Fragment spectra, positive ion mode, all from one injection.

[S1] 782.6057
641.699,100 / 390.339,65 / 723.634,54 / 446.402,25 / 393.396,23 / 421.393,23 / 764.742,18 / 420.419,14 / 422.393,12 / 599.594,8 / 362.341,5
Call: Best ion formula, uncertain: C45H85NO7P+. Eluted at 3695 s.

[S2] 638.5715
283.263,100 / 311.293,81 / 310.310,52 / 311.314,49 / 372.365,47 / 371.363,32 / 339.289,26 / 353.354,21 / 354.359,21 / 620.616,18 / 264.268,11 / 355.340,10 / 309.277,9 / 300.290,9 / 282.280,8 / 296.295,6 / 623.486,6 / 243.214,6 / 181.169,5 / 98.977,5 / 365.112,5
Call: The ion is C39H76NO5+. Eluted at 3698 s.

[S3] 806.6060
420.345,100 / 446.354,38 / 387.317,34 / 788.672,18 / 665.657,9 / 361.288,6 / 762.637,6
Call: The ion is C47H85NO7P+. This scan alone may not settle the call. Eluted at 3706 s.

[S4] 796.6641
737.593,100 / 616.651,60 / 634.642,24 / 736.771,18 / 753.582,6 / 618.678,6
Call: The ion is C47H90NO8+. This scan alone may not settle the call. Eluted at 3708 s.
Peak assignments: 737.593 C44H81O8+ (C3H9N lost) | 634.642 C46H82+•

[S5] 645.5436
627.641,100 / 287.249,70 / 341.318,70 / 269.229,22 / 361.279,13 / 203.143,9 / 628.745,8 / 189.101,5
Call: Best ion formula, uncertain: C41H73O5+. This scan alone may not settle the call. Much of the strong signal is not assigned to this ion. Eluted at 3715 s.

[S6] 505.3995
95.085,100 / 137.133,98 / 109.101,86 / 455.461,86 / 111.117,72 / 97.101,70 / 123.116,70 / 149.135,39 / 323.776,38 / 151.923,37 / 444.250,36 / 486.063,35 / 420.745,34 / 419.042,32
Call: Best ion formula, uncertain: C30H53N2O4+. This scan alone may not settle the call. Eluted at 3728 s.
Peak assignments: 137.133 C10H17+ | 123.116 C9H15+ | 111.117 C8H15+ | 109.101 C8H13+ | 97.101 C7H13+ | 95.085 C7H11+

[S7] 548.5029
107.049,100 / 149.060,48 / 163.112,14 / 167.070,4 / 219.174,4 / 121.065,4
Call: [M+NH4]+ of C35H62O3; probably Irganox 1076, CCCCCCCCCCCCCCCCCCOC(=O)CCc1cc(C(C)(C)C)c(O)c(C(C)(C)C)c1 or a near isomer. Class: Fatty Acyls. Eluted at 3730 s.
Possible structures for C35H62O3 [M+NH4]+ (probability): Irganox 1076, CCCCCCCCCCCCCCCCCCOC(=O)CCc1cc(C(C)(C)C)c(O)c(C(C)(C)C)c1 81% | none of these 19%
Peak assignments: 219.174 C15H23O+ | 167.070 C9H11O3+ | 163.112 C11H15O+ | 149.060 C9H9O2+ | 121.065 C8H9O+ | 107.049 C7H7O+

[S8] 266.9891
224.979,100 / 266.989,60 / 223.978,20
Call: Reads as inorganic or metal-containing ion. Eluted at 3731 s.

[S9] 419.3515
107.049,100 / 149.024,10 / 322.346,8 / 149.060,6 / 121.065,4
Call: [M+H]+ of C27H46O3; a weak lead is octadecyl 3-(4-hydroxyphenyl)propanoate, CCCCCCCCCCCCCCCCCCOC(=O)CCc1ccc(O)cc1 or something close to it. Eluted at 3737 s.
Possible structures for C27H46O3 [M+H]+ (probability): octadecyl 3-(4-hydroxyphenyl)propanoate, CCCCCCCCCCCCCCCCCCOC(=O)CCc1ccc(O)cc1 55% | decyl 3-(3,5-ditert-butyl-4-hydroxyphenyl)propanoate, CCCCCCCCCCOC(=O)CCc1cc(C(C)(C)C)c(O)c(C(C)(C)C)c1 4% | none of these 41%
Peak assignments: 149.060 C9H9O2+ | 121.065 C8H9O+ | 107.049 C7H7O+

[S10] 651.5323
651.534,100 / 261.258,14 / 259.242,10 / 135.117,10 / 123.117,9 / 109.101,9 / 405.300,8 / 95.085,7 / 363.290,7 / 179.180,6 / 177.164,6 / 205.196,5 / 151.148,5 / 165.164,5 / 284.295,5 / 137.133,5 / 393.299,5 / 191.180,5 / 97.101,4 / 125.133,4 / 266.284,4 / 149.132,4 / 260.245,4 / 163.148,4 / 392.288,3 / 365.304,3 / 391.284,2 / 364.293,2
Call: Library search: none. Tentative formulas, best first: C43H71O4+ (92% of fragment height). Small ions: 165.164 C12H21+, 163.148 C12H19+, 151.148 C11H19+, 149.132 C11H17+, 137.133 C10H17+, 135.117 C10H15+, 125.133 C9H17+, 123.117 C9H15+, 109.101 C8H13+, 97.101 C7H13+, 95.085 C7H11+. Eluted at 3743 s.

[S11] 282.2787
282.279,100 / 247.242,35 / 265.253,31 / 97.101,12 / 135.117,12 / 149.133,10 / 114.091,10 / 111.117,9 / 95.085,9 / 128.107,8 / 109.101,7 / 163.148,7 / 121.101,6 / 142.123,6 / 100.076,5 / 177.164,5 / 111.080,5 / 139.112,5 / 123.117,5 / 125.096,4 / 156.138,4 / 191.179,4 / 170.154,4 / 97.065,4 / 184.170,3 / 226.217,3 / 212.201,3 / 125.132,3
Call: A weak lead: FA 18:1 amide, C18H35NO, [M+H]+. Eluted at 3749 s.
Peak assignments: 282.279 precursor | 265.253 C18H33O+ (NH3 lost) | 247.242 C18H31+ (H2O + NH3 lost) | 226.217 C14H28NO+ (C4H8 lost) | 212.201 C13H26NO+ (C5H10 lost) | 184.170 C11H22NO+ (C7H14 lost) | 170.154 C10H20NO+ | 156.138 C9H18NO+ | 149.133 C11H17+ | 142.123 C8H16NO+ | 139.112 C9H15O+ | 135.117 C10H15+ | 128.107 C7H14NO+ | 125.132 C9H17+ | 125.096 C8H13O+ | 123.117 C9H15+ | 121.101 C9H13+ | 114.091 C6H12NO+ | 111.117 C8H15+ | 111.080 C7H11O+ | 109.101 C8H13+ | 100.076 C5H10NO+ | 97.101 C7H13+ | 97.065 C6H9O+ | 95.085 C7H11+

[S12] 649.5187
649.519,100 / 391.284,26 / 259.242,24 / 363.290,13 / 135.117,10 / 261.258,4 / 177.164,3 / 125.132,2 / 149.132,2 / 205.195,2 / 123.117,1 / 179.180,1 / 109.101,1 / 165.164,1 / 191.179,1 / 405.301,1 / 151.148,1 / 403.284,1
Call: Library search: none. Tentative formulas, best first: C43H69O4+ (100% of fragment height). Top candidate: [M+H]+ of C43H68O4. Under C43H69O4+: peaks explained: 405.301 C25H41O4+, 403.284 C25H39O4+, 391.284 C24H39O4+, 363.290 C23H39O3+, 261.258 C19H33+, 259.242 C19H31+, 205.195 C15H25+, 191.179 C14H23+, 179.180 C13H23+, 177.164 C13H21+, 165.164 C12H21+, 151.148 C11H19+, 149.132 C11H17+, 135.117 C10H15+, 125.132 C9H17+, 123.117 C9H15+, 109.101 C8H13+. Eluted at 3755 s.

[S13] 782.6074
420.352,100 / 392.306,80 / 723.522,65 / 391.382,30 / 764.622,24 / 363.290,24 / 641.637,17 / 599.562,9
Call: Best ion formula, uncertain: C45H85NO7P+. This scan alone may not settle the call. Eluted at 3757 s.
Peak assignments: 363.290 C23H39O3+

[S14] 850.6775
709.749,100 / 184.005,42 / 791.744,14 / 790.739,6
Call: Best ion formula, uncertain: C48H93NNaO9+. Another ion of the same compound would help confirm this. Eluted at 3760 s.

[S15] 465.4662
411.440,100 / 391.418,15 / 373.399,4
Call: Best ion formula, uncertain: C31H61O2+. Another ion of the same compound would help confirm this. Eluted at 3762 s.

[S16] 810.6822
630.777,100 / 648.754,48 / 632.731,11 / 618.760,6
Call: Best ion formula, uncertain: C48H92NO8+. Much of the strong signal is not assigned to this ion. Eluted at 3765 s.

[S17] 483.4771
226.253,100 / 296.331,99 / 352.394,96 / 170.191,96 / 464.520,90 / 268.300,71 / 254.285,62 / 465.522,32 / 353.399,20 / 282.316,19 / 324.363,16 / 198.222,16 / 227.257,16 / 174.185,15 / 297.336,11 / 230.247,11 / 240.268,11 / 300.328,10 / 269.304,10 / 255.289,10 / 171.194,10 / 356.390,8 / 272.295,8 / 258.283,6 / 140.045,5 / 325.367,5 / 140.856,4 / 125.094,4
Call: Best ion formula, uncertain: C31H63O3+. This scan alone may not settle the call. Eluted at 3765 s.

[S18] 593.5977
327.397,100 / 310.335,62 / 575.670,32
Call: Best ion formula, uncertain: C38H77N2O2+. This scan alone may not settle the call. Eluted at 3768 s.

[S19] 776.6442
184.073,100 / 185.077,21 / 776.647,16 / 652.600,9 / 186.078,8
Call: A weak lead: PE O-39:1, C44H88NO7P, [M+H]+. What was isolated is the M+2 isotope of that ion. Eluted at 3774 s.

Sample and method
Organism: Homo sapiens
Mass spectrometer: LTQ Orbitrap Velos
Treatment: icMERS-CoV infection
Time: 12 hours
Material: Calu-3 2B4 cells
Method: lipidomics, positive mode
Data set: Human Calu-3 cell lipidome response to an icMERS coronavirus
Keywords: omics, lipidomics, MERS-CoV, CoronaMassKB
